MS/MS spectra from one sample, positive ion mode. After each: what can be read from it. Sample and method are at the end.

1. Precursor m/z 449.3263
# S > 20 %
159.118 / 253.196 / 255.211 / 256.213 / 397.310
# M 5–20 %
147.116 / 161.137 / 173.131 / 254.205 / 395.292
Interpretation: The ion is C27H45O5+. This scan alone may not settle the call. Confidence 0.93. Retention time: 5.6 min.
Peaks:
- 147.116 C11H15+
- 173.131 C13H17+
- 255.211 C19H27+ (C8H18O5 lost)
- 395.292 C27H39O2+ (3 H2O lost)

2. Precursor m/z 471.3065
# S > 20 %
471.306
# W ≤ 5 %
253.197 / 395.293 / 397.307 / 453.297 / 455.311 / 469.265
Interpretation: Ion formula probably C27H44NaO5+. This scan alone may not settle the call. Retention time: 5.6 min.

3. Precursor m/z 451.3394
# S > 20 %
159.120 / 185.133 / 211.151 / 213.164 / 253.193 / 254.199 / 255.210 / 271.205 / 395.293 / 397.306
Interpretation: The ion is C27H47O5+. Some main peaks are unassigned, so the spectrum may be mixed. Retention time: 5.7 min.

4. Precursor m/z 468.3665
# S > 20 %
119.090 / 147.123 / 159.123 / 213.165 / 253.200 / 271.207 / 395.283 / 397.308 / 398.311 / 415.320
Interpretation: Ion formula probably C27H50NO5+. Retention time: 5.8 min.

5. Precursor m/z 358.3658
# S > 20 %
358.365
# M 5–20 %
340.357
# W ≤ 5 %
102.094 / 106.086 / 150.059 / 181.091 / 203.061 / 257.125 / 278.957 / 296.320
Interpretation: The ion is C22H48NO2+. This scan alone may not settle the call. Confidence 0.94. Retention time: 6.1 min.
Chance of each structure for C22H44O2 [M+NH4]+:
- behenic-acid, CCCCCCCCCCCCCCCCCCCCCC(=O)O, p=0.12
- other, p=0.88
Peaks:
- 106.086 C4H12NO2+
- 340.357 C22H46NO+ (H2O lost)
- 358.365 precursor

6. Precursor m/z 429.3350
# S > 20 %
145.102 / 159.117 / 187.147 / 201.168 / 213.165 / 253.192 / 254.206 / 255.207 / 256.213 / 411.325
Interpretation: Ion formula probably C28H45O3+. This scan alone may not settle the call. Some main peaks are unassigned, so the spectrum may be mixed. Retention time: 6.2 min.

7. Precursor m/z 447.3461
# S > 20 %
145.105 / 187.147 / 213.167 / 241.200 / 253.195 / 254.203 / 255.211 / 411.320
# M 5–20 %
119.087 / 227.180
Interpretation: Ion formula probably C28H47O4+. This scan alone may not settle the call. Retention time: 6.2 min.

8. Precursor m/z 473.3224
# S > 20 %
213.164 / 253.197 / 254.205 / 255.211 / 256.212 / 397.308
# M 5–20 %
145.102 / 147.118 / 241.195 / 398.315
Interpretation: [M+Na]+ of C27H46O5; probably trihydroxycholestanoic acid, CC(CCCC(C)C1CCC2C3C(O)CC4CC(O)CCC4(C)C3CC(O)C12C)C(=O)O or a near isomer. Confidence 0.75. Retention time: 6.3 min.
Chance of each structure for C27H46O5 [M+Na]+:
- trihydroxycholestanoic acid, CC(CCCC(C)C1CCC2C3C(O)CC4CC(O)CCC4(C)C3CC(O)C12C)C(=O)O, p=0.24
- CC(CCCC(C)C1C(O)CC2C3C(O)CC4CC(O)CCC4(C)C3CCC21C)C(=O)O, p=0.12
- other, p=0.64
Peaks:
- 145.102 C11H13+
- 213.164 C16H21+
- 255.211 C19H27+

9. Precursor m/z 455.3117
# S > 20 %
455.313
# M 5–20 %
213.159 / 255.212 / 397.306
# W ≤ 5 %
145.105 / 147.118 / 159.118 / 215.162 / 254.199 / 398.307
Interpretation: The ion is C29H43O4+. This scan alone may not settle the call. Retention time: 6.3 min.

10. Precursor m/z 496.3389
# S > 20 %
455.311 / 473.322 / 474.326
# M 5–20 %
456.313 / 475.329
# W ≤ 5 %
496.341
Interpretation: The ion is C24H51NO7P+. This scan alone may not settle the call. Some main peaks are unassigned, so the spectrum may be mixed. Retention time: 6.3 min.

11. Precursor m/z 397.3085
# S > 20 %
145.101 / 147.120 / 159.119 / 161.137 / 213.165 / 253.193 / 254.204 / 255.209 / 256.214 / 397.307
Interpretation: The ion is C27H41O2+. This scan alone may not settle the call. Confidence 0.98. Retention time: 6.3 min.
Peaks:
- 145.101 C11H13+
- 213.165 C16H21+ (C11H20O2 lost)
- 253.193 C19H25+ (C8H16O2 lost)
- 255.209 C19H27+ (C8H14O2 lost)
- 397.307 precursor

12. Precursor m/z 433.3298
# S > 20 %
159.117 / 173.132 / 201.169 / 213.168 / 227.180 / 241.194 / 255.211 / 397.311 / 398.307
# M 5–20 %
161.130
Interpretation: [M+H-H2O]+ of C27H46O5; probably trihydroxycholestanoic acid, CC(CCCC(C)C1CCC2C3C(O)CC4CC(O)CCC4(C)C3CC(O)C12C)C(=O)O or a near isomer. Confidence 0.80. Retention time: 6.5 min.
Chance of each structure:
- trihydroxycholestanoic acid, CC(CCCC(C)C1CCC2C3C(O)CC4CC(O)CCC4(C)C3CC(O)C12C)C(=O)O as [M+H-H2O]+, p=0.13
- 3beta,7alpha-Dihydroxy-5-cholestenoate, CC(CCCC(C)C1CCC2C3C(O)C=C4CC(O)CCC4(C)C3CCC12C)C(=O)O as [M+H]+, p=0.04
- 3beta,4beta-dihydroxycholest-5-en-26-oate, CC(CCCC(C)C1CCC2C3CC=C4C(O)C(O)CCC4(C)C3CCC12C)C(=O)O as [M+H]+, p=0.04
- other, p=0.79
Peaks:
- 159.117 C12H15+
- 173.132 C13H17+
- 227.180 C17H23+
- 241.194 C18H25+ (C9H20O4 lost)
- 255.211 C19H27+ (C8H18O4 lost)
- 397.311 C27H41O2+ (2 H2O lost)

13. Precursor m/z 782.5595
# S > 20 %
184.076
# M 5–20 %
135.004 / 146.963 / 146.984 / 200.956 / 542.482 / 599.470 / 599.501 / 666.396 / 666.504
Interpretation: Ion formula probably C42H82NNaO8P+. This scan alone may not settle the call. Confidence 0.90. Retention time: 7.0 min.
Peaks:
- 135.004 C5H4NaO3+
- 146.984 C4H4O4P+
- 184.076 C12H10NO+
- 200.956 C4H3NaO6P+

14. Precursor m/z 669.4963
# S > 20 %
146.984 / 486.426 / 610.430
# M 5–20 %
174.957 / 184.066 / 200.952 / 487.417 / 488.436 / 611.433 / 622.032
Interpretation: C35H71N2NaO6P+; most likely C35H71N2O6P as [M+Na]+. No structure assigned. This scan alone may not settle the call. Confidence 0.90. Retention time: 7.4 min.
Peaks:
- 146.984 C4H4O4P+

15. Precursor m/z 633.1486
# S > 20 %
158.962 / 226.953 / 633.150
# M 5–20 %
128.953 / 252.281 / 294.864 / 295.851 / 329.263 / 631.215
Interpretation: Reads as siloxane background ion. This scan alone may not settle the call. Confidence 0.93. Retention time: 8.1 min.

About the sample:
Source given for the study: animalia
Mass spectrometer: maXis
Preparation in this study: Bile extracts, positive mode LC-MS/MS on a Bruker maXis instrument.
Method: positive mode LC-MS/MS, maXis
Material: bile
Data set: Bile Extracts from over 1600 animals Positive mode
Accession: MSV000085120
